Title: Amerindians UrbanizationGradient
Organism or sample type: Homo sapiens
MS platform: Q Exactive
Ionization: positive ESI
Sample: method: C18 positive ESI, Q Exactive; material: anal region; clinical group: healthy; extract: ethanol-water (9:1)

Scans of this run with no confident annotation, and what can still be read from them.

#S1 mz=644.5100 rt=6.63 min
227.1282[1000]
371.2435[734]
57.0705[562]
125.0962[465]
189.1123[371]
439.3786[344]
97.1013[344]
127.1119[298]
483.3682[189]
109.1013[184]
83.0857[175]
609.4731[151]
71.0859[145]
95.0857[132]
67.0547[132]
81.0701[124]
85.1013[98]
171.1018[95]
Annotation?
Likely formula C36H66O8 ([M+NH4]+, ion C36H70NO8+). Class: Glycerolipids. (p = 1.00).
Peak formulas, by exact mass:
  57.0705 C4H9+
  67.0547 C5H7+
  71.0859 C5H11+
  81.0701 C6H9+
  83.0857 C6H11+
  85.1013 C6H13+
  95.0857 C7H11+
  97.1013 C7H13+
  109.1013 C8H13+
  127.1119 C8H15O+
  171.1018 C9H15O3+
  189.1123 C9H17O4+
  227.1282 C12H19O4+
  371.2435 C20H35O6+
  439.3786 C27H51O4+
  483.3682 C28H51O6+ loss of C8H19NO2
  609.4731 C36H65O7+ loss of H2O + NH3

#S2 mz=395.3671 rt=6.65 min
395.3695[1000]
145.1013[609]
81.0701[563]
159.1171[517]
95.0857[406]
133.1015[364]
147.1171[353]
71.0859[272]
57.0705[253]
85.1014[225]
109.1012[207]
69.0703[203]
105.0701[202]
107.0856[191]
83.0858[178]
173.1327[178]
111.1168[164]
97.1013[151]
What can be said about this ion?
Likely formula C29H50O2 ([M+H-2H2O]+, ion C29H47+). Class: Steroids and steroid derivatives. (p = 0.86).
Peak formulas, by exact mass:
  57.0705 C4H9+
  69.0703 C5H9+
  71.0859 C5H11+
  81.0701 C6H9+
  83.0858 C6H11+
  85.1014 C6H13+
  95.0857 C7H11+
  97.1013 C7H13+
  105.0701 C8H9+
  107.0856 C8H11+
  109.1012 C8H13+
  111.1168 C8H15+
  145.1013 C11H13+
  147.1171 C11H15+
  159.1171 C12H15+
  173.1327 C13H17+
  395.3695 precursor

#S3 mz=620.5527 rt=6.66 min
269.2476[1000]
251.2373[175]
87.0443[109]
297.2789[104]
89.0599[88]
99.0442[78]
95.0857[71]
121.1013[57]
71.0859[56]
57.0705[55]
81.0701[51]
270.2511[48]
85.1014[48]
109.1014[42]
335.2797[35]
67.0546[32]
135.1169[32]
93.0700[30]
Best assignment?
By mass alone: 95.0857 C7H11+, 89.0599 C4H9O2+, 87.0443 C4H7O2+, 81.0701 C6H9+, 71.0859 C5H11+, 57.0705 C4H9+.

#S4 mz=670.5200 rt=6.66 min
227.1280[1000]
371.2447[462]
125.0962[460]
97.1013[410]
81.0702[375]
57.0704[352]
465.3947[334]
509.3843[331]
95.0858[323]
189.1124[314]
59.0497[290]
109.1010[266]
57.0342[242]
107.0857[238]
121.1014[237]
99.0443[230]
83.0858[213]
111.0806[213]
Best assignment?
By mass alone: 109.1010 C8H13+, 107.0857 C8H11+, 99.0443 C5H7O2+, 97.1013 C7H13+, 95.0858 C7H11+, 83.0858 C6H11+, 81.0702 C6H9+, 59.0497 C3H7O+, 57.0704 C4H9+, 57.0342 C3H5O+. Candidate ion formulas, none certain: C38H73NO6P+ (100% of fragment height).

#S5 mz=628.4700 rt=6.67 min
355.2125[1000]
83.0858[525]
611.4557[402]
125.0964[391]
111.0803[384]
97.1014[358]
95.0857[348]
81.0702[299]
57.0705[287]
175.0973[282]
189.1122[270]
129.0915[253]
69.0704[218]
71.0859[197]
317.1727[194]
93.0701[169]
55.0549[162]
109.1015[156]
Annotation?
By mass alone: 129.0915 C7H13O2+, 109.1015 C8H13+, 97.1014 C7H13+, 95.0857 C7H11+, 93.0701 C7H9+, 83.0858 C6H11+, 81.0702 C6H9+, 71.0859 C5H11+, 69.0704 C5H9+, 57.0705 C4H9+, 55.0549 C4H7+.

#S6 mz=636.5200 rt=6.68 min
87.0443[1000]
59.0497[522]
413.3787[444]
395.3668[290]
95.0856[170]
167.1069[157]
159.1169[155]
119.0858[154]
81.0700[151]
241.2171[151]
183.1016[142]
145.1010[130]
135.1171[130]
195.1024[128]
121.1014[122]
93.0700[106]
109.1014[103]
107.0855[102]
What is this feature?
Best ion formula, uncertain: C38H70NO6+. This spectrum alone may not be enough to confirm it. (p = 0.52).
Peak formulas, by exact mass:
  59.0497 C3H7O+
  81.0700 C6H9+
  87.0443 C4H7O2+
  93.0700 C7H9+
  95.0856 C7H11+
  107.0855 C8H11+
  109.1014 C8H13+
  119.0858 C9H11+
  135.1171 C10H15+
  145.1010 C11H13+
  159.1169 C12H15+
  167.1069 C10H15O2+
  183.1016 C10H15O3+
  195.1024 C11H15O3+
  241.2171 C15H29O2+
  413.3787 C29H49O+

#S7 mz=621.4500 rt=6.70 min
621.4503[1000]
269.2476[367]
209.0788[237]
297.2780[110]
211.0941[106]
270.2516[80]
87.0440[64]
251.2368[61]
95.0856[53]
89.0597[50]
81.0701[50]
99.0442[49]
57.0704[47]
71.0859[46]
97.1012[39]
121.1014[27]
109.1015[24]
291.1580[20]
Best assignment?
Best ion formula, uncertain: C38H62NaO5+. This ion alone may not settle the call. (p = 0.80).
Peak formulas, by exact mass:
  57.0704 C4H9+
  71.0859 C5H11+
  81.0701 C6H9+
  87.0440 C4H7O2+
  95.0856 C7H11+
  97.1012 C7H13+
  99.0442 C5H7O2+
  109.1015 C8H13+
  209.0788 C9H14NaO4+
  211.0941 C9H16NaO4+
  251.2368 C17H31O+
  269.2476 C17H33O2+
  297.2780 C19H37O2+
  621.4503 precursor

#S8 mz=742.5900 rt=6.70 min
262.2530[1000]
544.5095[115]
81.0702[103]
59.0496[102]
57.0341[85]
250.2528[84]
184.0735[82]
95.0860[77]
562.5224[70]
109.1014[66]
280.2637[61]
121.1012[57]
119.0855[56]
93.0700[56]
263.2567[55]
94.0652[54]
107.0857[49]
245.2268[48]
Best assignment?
By mass alone: 119.0855 C9H11+, 109.1014 C8H13+, 95.0860 C7H11+, 94.0652 C6H8N+, 93.0700 C7H9+, 81.0702 C6H9+, 59.0496 C3H7O+, 57.0341 C3H5O+. Candidate ion formulas, none certain: C46H81NO4P+ (96% of fragment height).

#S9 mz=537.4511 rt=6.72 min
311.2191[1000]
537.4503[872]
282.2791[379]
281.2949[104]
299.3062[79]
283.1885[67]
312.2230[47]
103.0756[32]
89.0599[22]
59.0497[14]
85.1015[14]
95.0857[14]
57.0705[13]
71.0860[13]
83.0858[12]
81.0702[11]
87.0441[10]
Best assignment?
Best ion formula, uncertain: C33H61O5+. This ion alone may not settle the call.

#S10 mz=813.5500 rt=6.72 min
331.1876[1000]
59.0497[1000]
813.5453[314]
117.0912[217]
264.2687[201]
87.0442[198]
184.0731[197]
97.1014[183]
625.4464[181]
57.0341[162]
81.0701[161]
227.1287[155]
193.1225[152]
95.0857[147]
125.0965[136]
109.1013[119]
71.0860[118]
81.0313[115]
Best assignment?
By mass alone: 109.1013 C8H13+, 97.1014 C7H13+, 95.0857 C7H11+, 87.0442 C4H7O2+, 81.0701 C6H9+, 71.0860 C5H11+, 59.0497 C3H7O+, 57.0341 C3H5O+.

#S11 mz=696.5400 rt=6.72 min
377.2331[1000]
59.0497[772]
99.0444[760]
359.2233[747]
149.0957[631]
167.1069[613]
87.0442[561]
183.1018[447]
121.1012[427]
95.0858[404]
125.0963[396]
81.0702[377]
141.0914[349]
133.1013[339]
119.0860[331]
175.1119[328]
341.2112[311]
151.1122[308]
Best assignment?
Candidate ion formulas, none certain: C40H74NO8+ (100% of fragment height). If right, neutral C40H73NO8, [M+H]+. If C40H74NO8+: fragment formulas: 377.2331 C22H33O5+, 359.2233 C22H31O4+, 341.2112 C22H29O3+, 183.1018 C10H15O3+, 175.1119 C12H15O+, 167.1069 C10H15O2+, 151.1122 C10H15O+, 149.0957 C10H13O+, 141.0914 C8H13O2+, 119.0860 C9H11+, 99.0444 C5H7O2+, 95.0858 C7H11+, 87.0442 C4H7O2+, 81.0702 C6H9+, 59.0497 C3H7O+.

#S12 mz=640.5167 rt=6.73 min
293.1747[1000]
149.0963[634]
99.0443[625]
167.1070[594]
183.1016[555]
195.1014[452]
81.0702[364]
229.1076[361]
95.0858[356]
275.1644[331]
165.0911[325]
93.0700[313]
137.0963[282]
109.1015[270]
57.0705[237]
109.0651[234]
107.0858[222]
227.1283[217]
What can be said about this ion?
Best ion formula, uncertain: C37H70NO7+. A better scan would help confirm this. (p = 0.68).
Peak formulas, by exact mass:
  57.0705 C4H9+
  81.0702 C6H9+
  93.0700 C7H9+
  95.0858 C7H11+
  99.0443 C5H7O2+
  107.0858 C8H11+
  109.0651 C7H9O+
  109.1015 C8H13+
  137.0963 C9H13O+
  149.0963 C10H13O+
  165.0911 C10H13O2+
  167.1070 C10H15O2+
  183.1016 C10H15O3+
  195.1014 C11H15O3+
  227.1283 C12H19O4+
  229.1076 C11H17O5+
  275.1644 C17H23O3+
  293.1747 C17H25O4+

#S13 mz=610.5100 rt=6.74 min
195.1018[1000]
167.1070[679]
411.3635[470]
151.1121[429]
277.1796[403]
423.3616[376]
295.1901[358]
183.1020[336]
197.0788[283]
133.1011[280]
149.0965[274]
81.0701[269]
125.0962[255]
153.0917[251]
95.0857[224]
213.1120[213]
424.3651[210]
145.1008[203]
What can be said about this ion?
By mass alone: 151.1121 C10H15O+, 149.0965 C10H13O+, 145.1008 C11H13+, 95.0857 C7H11+, 81.0701 C6H9+.

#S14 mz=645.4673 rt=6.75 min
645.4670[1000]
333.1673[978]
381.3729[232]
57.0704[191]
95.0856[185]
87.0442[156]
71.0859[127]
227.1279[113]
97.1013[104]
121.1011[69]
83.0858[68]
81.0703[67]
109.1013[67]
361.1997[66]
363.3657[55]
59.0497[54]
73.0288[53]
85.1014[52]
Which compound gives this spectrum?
Likely formula C37H66O7 ([M+Na]+, ion C37H66NaO7+). A better scan would help confirm this. (p = 0.76).
Peak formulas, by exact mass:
  57.0704 C4H9+
  59.0497 C3H7O+
  71.0859 C5H11+
  73.0288 C3H5O2+
  81.0703 C6H9+
  83.0858 C6H11+
  85.1014 C6H13+
  87.0442 C4H7O2+
  95.0856 C7H11+
  97.1013 C7H13+
  109.1013 C8H13+
  227.1279 C12H19O4+
  333.1673 C17H26NaO5+
  361.1997 C19H30NaO5+
  381.3729 C25H49O2+
  645.4670 precursor

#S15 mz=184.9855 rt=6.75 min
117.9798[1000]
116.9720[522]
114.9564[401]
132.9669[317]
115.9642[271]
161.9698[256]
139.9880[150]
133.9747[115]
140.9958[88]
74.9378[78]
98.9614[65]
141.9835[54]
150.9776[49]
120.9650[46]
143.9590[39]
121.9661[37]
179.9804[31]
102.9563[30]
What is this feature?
Reads as inorganic or metal-containing ion. (p = 0.80)
